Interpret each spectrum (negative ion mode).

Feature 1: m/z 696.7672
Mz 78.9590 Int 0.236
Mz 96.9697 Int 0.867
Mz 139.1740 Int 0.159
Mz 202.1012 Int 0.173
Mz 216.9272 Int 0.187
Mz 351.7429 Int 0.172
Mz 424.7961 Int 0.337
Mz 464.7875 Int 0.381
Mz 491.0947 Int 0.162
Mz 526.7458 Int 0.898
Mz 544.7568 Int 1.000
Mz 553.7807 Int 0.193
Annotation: Reads as inorganic or metal-containing ion. Confidence 0.80.

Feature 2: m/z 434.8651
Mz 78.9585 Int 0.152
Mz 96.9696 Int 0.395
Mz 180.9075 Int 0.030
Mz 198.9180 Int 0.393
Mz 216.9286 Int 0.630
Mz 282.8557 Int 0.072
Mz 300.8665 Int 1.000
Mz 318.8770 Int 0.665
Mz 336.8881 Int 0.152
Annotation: Reads as inorganic or metal-containing ion. Confidence 0.80.

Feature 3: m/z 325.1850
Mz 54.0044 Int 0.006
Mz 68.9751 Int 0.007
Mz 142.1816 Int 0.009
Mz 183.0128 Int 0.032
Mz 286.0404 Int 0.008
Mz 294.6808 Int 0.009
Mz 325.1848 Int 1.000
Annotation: Ion C18H29O3S-, likely [M-H]- of C18H30O3S; structure open.

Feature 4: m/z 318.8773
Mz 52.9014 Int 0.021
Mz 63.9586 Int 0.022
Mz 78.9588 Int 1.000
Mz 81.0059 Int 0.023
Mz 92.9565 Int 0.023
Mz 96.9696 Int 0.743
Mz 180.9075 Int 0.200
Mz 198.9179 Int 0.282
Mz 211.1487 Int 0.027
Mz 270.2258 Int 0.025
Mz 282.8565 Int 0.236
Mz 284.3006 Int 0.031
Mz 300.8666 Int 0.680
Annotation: Reads as inorganic or metal-containing ion. Confidence 0.80.

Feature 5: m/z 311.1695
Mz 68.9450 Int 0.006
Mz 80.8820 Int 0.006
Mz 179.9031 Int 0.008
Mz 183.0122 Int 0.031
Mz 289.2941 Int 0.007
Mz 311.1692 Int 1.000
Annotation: Ion C17H27O3S-, likely [M-H]- of C17H28O3S; structure open. Confidence 0.72.
Possible structures for C17H28O3S [M-H]- (probability): 0.30 C11-LAS, CCCCCCC(CCCC)c1ccc(S(=O)(=O)O)cc1; 0.07 4-undecan-3-ylbenzenesulfonic acid, CCCCCCCCC(CC)c1ccc(S(=O)(=O)O)cc1; 0.05 4-undecylbenzenesulfonic acid, CCCCCCCCCCCc1ccc(S(=O)(=O)O)cc1; 0.58 not listed
Peak formulas, by exact mass: 183.0122 C8H7O3S-; 311.1692 C17H27O3S- precursor

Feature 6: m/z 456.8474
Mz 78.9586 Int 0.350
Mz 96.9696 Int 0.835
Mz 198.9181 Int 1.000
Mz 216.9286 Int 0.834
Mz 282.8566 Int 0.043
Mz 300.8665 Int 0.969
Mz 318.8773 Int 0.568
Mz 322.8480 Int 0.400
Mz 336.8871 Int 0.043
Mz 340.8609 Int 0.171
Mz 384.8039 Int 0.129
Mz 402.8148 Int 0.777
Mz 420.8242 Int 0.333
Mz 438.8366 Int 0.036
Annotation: Reads as inorganic or metal-containing ion. Confidence 0.80.

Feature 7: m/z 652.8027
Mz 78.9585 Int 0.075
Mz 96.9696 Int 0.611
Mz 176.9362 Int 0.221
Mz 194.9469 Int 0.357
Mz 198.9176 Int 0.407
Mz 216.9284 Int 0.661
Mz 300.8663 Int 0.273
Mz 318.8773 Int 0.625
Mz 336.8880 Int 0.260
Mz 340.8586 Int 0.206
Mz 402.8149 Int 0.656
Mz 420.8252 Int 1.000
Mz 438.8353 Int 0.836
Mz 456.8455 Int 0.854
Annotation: Reads as inorganic or metal-containing ion. Confidence 0.80.

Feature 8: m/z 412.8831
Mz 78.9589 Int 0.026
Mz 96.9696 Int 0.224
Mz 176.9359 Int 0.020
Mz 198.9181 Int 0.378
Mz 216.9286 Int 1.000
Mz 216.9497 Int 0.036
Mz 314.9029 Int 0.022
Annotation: Reads as inorganic or metal-containing ion. Confidence 0.80.

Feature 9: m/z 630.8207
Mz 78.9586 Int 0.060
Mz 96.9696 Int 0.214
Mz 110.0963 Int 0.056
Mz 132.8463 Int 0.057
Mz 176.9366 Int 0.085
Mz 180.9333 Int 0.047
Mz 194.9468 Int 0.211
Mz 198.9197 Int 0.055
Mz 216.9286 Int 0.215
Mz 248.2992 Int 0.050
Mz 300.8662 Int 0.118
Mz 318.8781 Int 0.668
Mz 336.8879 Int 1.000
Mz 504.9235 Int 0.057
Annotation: Reads as inorganic or metal-containing ion. Confidence 0.80.

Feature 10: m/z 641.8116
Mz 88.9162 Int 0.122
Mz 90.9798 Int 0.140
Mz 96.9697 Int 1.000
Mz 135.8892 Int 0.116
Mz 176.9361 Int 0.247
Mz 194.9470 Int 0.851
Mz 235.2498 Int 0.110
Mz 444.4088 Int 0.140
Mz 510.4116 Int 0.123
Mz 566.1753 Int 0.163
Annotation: Reads as inorganic or metal-containing ion. A better scan would help confirm this. Confidence 0.78.

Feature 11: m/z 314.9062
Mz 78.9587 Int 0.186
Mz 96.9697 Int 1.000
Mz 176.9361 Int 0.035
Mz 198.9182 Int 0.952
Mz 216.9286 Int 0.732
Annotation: Reads as inorganic or metal-containing ion. Confidence 0.80.

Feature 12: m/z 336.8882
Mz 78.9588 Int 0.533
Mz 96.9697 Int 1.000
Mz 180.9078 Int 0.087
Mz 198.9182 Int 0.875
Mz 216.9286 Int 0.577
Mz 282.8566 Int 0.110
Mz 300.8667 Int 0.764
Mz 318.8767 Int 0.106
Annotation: Reads as inorganic or metal-containing ion. Confidence 0.80.

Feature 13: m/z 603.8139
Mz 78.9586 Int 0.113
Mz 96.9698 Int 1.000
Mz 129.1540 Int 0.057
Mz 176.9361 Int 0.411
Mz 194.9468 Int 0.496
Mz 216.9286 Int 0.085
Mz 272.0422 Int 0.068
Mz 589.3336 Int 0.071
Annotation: Reads as inorganic or metal-containing ion. Confidence 0.80.

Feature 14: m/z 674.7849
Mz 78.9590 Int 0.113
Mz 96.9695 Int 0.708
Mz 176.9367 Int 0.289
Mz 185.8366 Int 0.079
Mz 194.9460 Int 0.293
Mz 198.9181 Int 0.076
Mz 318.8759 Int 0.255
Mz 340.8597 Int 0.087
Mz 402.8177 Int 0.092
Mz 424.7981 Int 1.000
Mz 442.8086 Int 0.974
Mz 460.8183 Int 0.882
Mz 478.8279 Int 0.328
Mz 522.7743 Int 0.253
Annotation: Reads as inorganic or metal-containing ion. Confidence 0.80.

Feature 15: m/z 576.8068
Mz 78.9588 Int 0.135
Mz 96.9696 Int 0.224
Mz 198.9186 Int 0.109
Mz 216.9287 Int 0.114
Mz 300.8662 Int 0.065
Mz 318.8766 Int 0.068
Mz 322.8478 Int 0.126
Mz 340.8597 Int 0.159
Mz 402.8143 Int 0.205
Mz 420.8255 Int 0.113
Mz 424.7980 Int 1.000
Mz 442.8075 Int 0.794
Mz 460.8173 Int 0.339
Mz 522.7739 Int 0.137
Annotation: Reads as inorganic or metal-containing ion. Confidence 0.80.

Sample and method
Species: Homo sapiens
Mass spectrometer: Thermo Q Exactive Orbitrap
Study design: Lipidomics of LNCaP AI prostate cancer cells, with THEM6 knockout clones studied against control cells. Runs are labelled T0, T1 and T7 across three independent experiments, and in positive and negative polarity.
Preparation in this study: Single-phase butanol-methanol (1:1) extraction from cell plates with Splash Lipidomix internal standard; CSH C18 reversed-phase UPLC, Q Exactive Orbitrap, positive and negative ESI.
Sample metadata: method: negative polarity, reversed-phase C18; material: LNCaP AI cells; extract: butanol-methanol (1:1); strain: LNCaP AI
Study: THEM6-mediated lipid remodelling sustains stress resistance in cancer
